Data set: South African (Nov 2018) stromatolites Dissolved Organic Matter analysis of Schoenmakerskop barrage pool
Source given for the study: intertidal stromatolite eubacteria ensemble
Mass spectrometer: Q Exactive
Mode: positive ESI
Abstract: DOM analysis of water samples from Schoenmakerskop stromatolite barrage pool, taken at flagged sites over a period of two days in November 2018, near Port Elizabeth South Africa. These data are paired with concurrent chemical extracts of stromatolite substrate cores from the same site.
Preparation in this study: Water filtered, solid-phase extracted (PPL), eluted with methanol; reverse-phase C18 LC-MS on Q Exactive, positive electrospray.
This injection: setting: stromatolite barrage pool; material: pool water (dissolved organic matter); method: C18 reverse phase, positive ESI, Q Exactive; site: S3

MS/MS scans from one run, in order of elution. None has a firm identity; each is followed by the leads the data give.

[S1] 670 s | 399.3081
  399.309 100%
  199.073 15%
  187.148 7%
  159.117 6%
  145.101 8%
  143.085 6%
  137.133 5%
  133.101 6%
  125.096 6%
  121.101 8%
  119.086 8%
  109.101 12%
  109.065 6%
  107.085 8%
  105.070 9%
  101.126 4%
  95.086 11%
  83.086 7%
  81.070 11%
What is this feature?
C21H44NaO5+; most likely C21H44O5 as [M+Na]+. No structure assigned. Another ion of the same compound would help confirm this. (p = 0.89).
Annotated peaks: 81.070: C6H9+ | 83.086: C6H11+ | 95.086: C7H11+ | 105.070: C8H9+ | 107.085: C8H11+ | 109.065: C7H9O+ | 109.101: C8H13+ | 119.086: C9H11+ | 125.096: C8H13O+ | 137.133: C10H17+ | 145.101: C11H13+ | 159.117: C12H15+ | 187.148: C14H19+ | 399.309: precursor

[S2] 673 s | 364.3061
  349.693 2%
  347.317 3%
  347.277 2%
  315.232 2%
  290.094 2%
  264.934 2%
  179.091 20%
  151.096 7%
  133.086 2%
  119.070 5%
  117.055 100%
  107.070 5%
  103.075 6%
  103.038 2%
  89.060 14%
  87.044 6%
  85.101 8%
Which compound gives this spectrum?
Tentatively methyl 2-[2-(2-dodecoxyethoxy)ethoxy]acetate, CCCCCCCCCCCCOCCOCCOCC(=O)OC or a related isomer (C19H38O5, [M+NH4]+). (p = 0.55).
Candidates for C19H38O5 [M+NH4]+, with the chance of each: methyl 2-[2-(2-dodecoxyethoxy)ethoxy]acetate, CCCCCCCCCCCCOCCOCCOCC(=O)OC: 55% | other: 45%
Annotated peaks: 85.101: C6H13+ | 87.044: C4H7O2+ | 103.075: C5H11O2+ | 107.070: C4H11O3+ | 117.055: C5H9O3+ | 119.070: C5H11O3+ | 151.096: C6H15O4+ | 179.091: C7H15O5+

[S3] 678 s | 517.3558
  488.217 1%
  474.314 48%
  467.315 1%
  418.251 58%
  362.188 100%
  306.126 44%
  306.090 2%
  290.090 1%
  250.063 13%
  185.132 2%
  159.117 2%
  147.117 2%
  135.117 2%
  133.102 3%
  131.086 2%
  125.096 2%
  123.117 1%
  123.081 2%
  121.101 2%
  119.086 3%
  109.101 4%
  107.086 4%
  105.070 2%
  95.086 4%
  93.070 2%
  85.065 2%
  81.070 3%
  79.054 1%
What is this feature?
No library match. Formula candidates: C31H50ClN2O2+, score 0.20.
